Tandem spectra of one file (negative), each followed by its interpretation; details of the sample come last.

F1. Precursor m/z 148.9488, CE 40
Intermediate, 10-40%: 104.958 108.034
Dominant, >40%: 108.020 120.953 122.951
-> Likely inorganic or metal-containing ion. tR 3.3 min.

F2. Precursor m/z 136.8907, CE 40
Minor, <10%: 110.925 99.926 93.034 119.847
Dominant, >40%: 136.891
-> Likely inorganic or metal-containing ion. tR 3.3 min.

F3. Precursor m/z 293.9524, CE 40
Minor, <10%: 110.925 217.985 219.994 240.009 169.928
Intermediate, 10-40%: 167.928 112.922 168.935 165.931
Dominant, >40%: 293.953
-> Likely inorganic or metal-containing ion. tR 3.3 min.

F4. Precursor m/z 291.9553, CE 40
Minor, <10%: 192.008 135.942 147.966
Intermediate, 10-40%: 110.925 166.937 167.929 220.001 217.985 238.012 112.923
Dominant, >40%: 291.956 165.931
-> Likely inorganic or metal-containing ion. tR 3.3 min.

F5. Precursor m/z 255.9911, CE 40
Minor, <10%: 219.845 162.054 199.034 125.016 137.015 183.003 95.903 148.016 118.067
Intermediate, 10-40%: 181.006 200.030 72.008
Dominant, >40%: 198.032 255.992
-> Likely inorganic or metal-containing ion. A better scan would help confirm this. tR 3.3 min.

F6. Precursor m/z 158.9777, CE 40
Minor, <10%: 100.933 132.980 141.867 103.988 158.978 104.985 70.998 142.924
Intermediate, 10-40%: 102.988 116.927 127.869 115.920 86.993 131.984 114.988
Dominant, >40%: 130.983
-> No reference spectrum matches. No formula scored well. Mass differences fit CO to 130.983, CO2 to 114.988. tR 3.3 min.

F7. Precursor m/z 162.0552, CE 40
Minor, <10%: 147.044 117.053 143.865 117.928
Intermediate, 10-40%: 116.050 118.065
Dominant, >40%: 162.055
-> Best ion formula, uncertain: C9H8NO2-. May be an in-source fragment. The spectrum may be mixed. tR 3.3 min.
Peak formulas, by exact mass: 162.055 = precursor | 118.065 = C8H8N- | 116.050 = C8H6N-

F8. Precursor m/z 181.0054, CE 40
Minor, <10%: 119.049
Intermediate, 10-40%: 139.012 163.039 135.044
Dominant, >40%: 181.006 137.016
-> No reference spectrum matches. Tentative formulas, best first: C9H6ClO2- (37% of fragment height). The first would be C9H7ClO2 as [M-H]-. Mass differences fit CO2 to 137.016. tR 3.3 min.

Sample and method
Source: Homo sapiens
Instrument: Thermo Orbitrap Exploris 120
Method: negative ion mode, C18
Material: whole blood
This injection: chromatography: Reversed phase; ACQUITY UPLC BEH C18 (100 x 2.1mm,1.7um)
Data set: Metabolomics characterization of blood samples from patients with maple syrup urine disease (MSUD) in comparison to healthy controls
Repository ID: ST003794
